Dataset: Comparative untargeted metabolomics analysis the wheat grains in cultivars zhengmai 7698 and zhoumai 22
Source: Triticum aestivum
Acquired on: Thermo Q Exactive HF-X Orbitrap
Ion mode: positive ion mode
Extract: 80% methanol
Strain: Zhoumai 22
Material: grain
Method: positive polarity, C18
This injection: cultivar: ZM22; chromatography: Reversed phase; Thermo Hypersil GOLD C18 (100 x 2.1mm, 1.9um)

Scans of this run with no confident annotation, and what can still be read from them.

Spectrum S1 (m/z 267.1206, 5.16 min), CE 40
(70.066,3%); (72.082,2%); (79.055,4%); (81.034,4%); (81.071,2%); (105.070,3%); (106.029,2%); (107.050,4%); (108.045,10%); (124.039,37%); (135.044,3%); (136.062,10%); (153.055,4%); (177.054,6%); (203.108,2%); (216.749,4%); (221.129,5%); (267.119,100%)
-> Low-mass fragments fit 108.045 C6H6NO+, 105.070 C8H9+, 81.071 C6H9+, 81.034 C5H5O+, 79.055 C6H7+, 72.082 C4H10N+, 70.066 C4H8N+.

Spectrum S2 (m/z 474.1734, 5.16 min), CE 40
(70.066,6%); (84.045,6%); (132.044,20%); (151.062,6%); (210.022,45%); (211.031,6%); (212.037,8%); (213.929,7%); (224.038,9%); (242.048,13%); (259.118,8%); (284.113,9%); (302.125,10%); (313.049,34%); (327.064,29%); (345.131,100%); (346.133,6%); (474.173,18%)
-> [M+H]+ of C20H23N7O7; best candidate, uncertain: Folinic acid, Nc1nc(=O)c2c([nH]1)NCC(CNc1ccc(C(=O)NC(CCC(=O)O)C(=O)O)cc1)N2C=O. This scan alone may not settle the call. The spectrum may be mixed.
Peak formulas, by exact mass: 70.066 = C4H8N+; 84.045 = C4H6NO+; 132.044 = C8H6NO+; 151.062 = C6H7N4O+; 259.118 = C12H19O6+; 284.113 = C13H18NO6+; 345.131 = C15H17N6O4+; 474.173 = C20H24N7O7+ precursor
Chance of each structure for C20H23N7O7 [M+H]+: Folinic acid, Nc1nc(=O)c2c([nH]1)NCC(CNc1ccc(C(=O)NC(CCC(=O)O)C(=O)O)cc1)N2C=O: 0.66; other: 0.34

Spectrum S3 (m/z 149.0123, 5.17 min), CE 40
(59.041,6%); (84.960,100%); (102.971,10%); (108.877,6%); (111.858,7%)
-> Reads as inorganic or metal-containing ion.

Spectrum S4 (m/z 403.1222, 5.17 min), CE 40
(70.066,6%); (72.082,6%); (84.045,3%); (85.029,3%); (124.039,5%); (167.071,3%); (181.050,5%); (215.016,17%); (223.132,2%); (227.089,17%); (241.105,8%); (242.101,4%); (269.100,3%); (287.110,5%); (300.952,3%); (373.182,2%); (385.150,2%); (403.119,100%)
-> Low-mass fragments fit 124.039 C6H6NO2+, 85.029 C4H5O2+, 84.045 C4H6NO+, 72.082 C4H10N+, 70.066 C4H8N+.

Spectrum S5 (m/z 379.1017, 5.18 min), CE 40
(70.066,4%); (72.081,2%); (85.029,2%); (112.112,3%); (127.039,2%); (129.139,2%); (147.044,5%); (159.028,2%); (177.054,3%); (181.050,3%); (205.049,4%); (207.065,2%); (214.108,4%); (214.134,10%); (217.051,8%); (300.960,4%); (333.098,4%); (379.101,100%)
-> Losses from the precursor: CH2O2 to 333.098, C6H10O5 to 217.051. Low-mass fragments fit 129.139 C7H17N2+, 112.112 C7H14N+, 85.029 C4H5O2+, 72.081 C4H10N+, 70.066 C4H8N+. Candidate ion formulas, none certain: C12H20N4O8P+ 0.33; C17H16N4NaO5+ 0.10.

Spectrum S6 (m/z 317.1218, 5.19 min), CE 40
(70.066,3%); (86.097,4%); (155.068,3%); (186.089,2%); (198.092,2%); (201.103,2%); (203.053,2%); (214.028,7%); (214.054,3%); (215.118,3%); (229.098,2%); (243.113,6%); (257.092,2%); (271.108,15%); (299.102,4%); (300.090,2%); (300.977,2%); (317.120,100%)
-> Low-mass fragments fit 86.097 C5H12N+, 70.066 C4H8N+.

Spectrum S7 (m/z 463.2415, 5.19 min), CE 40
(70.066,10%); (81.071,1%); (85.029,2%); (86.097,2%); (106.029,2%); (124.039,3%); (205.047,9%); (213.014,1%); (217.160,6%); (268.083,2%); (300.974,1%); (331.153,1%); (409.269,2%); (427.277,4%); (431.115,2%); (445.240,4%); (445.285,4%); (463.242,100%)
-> Low-mass fragments fit 86.097 C5H12N+, 85.029 C4H5O2+, 81.071 C6H9+, 70.066 C4H8N+. The spectrum may be mixed.

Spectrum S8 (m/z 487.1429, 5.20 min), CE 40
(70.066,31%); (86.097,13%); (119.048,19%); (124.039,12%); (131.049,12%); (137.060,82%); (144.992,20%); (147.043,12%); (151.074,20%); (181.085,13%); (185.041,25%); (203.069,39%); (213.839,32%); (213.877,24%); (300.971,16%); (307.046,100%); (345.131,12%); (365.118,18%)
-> Low-mass fragments fit 86.097 C5H12N+, 70.066 C4H8N+. The spectrum may be mixed.

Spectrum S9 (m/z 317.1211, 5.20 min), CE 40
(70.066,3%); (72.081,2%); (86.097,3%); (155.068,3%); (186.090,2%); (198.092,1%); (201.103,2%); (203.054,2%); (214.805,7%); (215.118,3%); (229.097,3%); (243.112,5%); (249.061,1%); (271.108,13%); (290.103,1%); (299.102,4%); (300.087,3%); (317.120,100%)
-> Losses from the precursor: C6H10O5 to 155.068. Low-mass fragments fit 86.097 C5H12N+, 72.081 C4H10N+, 70.066 C4H8N+.

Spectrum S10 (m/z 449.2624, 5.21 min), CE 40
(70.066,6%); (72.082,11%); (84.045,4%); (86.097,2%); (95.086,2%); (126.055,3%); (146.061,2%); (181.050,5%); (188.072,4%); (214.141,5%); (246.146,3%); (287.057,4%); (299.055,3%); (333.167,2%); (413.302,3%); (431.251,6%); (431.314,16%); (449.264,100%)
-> Likely formula C22H38N2O6 ([M+Na]+, ion C22H38N2NaO6+). Another ion of the same compound would help confirm this.
Peak formulas, by exact mass: 70.066 = C4H8N+; 72.082 = C4H10N+; 84.045 = C4H6NO+; 86.097 = C5H12N+; 95.086 = C7H11+; 126.055 = C6H8NO2+; 146.061 = C9H8NO+; 181.050 = C9H9O4+; 214.141 = C9H21NNaO3+; 246.146 = C13H21NNaO2+; 333.167 = C17H26NaO5+; 431.251 = C22H36N2NaO5+ (H2O lost); 449.264 = C22H38N2NaO6+ precursor

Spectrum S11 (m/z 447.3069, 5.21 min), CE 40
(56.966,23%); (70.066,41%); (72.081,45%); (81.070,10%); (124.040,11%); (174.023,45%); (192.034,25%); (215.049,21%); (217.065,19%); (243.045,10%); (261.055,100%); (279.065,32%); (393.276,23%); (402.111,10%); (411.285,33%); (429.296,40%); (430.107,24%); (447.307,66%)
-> Low-mass fragments fit 124.040 C6H6NO2+, 81.070 C6H9+, 72.081 C4H10N+, 70.066 C4H8N+. The spectrum may be mixed.

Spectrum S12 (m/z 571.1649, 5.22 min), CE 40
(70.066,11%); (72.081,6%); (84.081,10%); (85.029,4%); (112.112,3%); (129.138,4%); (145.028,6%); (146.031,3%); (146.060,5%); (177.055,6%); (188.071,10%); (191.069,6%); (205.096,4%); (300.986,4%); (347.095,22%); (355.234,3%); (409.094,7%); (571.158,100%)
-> Low-mass fragments fit 112.112 C7H14N+, 85.029 C4H5O2+, 84.081 C5H10N+, 72.081 C4H10N+, 70.066 C4H8N+.

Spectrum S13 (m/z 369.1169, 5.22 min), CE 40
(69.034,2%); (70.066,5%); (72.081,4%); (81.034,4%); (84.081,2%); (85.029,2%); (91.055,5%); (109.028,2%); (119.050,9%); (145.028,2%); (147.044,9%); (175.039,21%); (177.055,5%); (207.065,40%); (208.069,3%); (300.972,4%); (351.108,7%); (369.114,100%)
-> Losses from the precursor: H2O to 351.108, C6H10O5 to 207.065. Low-mass fragments fit 91.055 C7H7+, 85.029 C4H5O2+, 84.081 C5H10N+, 81.034 C5H5O+, 72.081 C4H10N+, 70.066 C4H8N+, 69.034 C4H5O+. Candidate ion formulas, none certain: C11H22N4O8P+ 0.16.

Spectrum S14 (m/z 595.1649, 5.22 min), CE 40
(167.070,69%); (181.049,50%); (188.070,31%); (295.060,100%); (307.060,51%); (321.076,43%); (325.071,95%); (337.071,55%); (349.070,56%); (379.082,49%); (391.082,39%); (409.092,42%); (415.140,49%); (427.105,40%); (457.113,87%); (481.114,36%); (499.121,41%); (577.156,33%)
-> Losses from the precursor: H2O to 577.156.

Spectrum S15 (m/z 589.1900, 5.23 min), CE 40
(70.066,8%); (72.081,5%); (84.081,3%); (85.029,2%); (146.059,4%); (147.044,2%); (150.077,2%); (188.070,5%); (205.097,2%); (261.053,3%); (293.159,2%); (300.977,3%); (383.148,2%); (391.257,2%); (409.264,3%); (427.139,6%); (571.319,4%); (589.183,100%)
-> Losses from the precursor: C6H10O5 to 427.139. Low-mass fragments fit 85.029 C4H5O2+, 84.081 C5H10N+, 72.081 C4H10N+, 70.066 C4H8N+.

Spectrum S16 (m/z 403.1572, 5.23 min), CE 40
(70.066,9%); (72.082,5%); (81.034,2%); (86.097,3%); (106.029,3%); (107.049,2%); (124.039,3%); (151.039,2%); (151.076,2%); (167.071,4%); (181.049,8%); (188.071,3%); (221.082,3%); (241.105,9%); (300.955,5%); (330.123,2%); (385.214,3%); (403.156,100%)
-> Losses from the precursor: C6H10O5 to 241.105. Low-mass fragments fit 107.049 C7H7O+, 86.097 C5H12N+, 81.034 C5H5O+, 72.082 C4H10N+, 70.066 C4H8N+.

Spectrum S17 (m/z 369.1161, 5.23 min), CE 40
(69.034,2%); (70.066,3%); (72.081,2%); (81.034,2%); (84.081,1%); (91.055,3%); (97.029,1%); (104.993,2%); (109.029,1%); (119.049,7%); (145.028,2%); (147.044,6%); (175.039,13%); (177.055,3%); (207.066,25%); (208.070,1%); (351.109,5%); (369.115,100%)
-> Low-mass fragments fit 91.055 C7H7+, 81.034 C5H5O+, 72.081 C4H10N+, 70.066 C4H8N+, 69.034 C4H5O+.

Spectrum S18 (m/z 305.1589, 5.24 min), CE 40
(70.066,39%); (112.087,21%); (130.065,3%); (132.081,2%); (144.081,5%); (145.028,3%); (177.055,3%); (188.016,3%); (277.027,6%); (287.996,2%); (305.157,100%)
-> Low-mass fragments fit 132.081 C9H10N+, 112.087 C5H10N3+, 70.066 C4H8N+.

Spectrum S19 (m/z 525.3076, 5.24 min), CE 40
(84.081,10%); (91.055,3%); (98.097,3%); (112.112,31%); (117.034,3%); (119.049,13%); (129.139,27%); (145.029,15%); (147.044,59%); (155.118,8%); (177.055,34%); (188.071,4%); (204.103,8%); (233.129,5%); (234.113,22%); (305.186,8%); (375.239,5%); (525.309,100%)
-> [M+H]+ of C29H40N4O5; a weak lead is COc1cc(C=CC(=O)N(CCCNCCCCNCCCN)C(=O)C=Cc2ccc(O)cc2)ccc1O or something close to it.
Peak formulas, by exact mass: 84.081 = C5H10N+; 91.055 = C7H7+; 98.097 = C6H12N+; 112.112 = C7H14N+; 117.034 = C8H5O+; 119.049 = C8H7O+; 129.139 = C7H17N2+; 145.029 = C9H5O2+; 147.044 = C9H7O2+; 155.118 = C8H15N2O+; 177.055 = C10H9O3+; 188.071 = C11H10NO2+; 204.103 = C12H14NO2+; 233.129 = C13H17N2O2+; 234.113 = C13H16NO3+; 305.186 = C17H25N2O3+; 375.239 = C20H31N4O3+; 525.309 = C29H41N4O5+ precursor
Chance of each structure for C29H40N4O5 [M+H]+: COc1cc(C=CC(=O)N(CCCNCCCCNCCCN)C(=O)C=Cc2ccc(O)cc2)ccc1O: 0.35; other: 0.65

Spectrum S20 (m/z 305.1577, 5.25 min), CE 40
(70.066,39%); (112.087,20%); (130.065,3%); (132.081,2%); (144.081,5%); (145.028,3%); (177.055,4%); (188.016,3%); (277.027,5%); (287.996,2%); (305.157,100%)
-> Low-mass fragments fit 132.081 C9H10N+, 112.087 C5H10N3+, 70.066 C4H8N+. Candidate ion formulas, none certain: C10H21N6O5+ 0.14.

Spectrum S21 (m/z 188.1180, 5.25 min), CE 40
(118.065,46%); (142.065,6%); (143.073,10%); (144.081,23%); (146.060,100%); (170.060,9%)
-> Low-mass fragments fit 144.081 C10H10N+, 142.065 C10H8N+, 118.065 C8H8N+. The spectrum may be mixed.

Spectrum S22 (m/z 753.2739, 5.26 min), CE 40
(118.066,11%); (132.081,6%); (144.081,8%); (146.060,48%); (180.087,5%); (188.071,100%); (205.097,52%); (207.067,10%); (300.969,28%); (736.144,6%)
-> Low-mass fragments fit 144.081 C10H10N+, 132.081 C9H10N+, 118.066 C8H8N+. Candidate ion formulas, none certain: C34H45N2O17+ 0.12.

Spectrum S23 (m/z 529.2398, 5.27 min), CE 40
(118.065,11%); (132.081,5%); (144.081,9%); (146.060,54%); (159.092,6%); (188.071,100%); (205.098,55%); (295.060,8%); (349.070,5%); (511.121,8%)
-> Low-mass fragments fit 159.092 C10H11N2+, 144.081 C10H10N+, 118.065 C8H8N+.

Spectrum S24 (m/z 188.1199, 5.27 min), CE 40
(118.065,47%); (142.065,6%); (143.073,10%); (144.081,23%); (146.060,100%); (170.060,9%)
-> Low-mass fragments fit 144.081 C10H10N+, 142.065 C10H8N+, 118.065 C8H8N+. The spectrum may be mixed.

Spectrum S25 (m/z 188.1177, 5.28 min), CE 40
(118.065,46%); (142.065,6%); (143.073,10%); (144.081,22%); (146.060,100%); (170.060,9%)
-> Low-mass fragments fit 144.081 C10H10N+, 142.065 C10H8N+, 118.065 C8H8N+. The spectrum may be mixed.
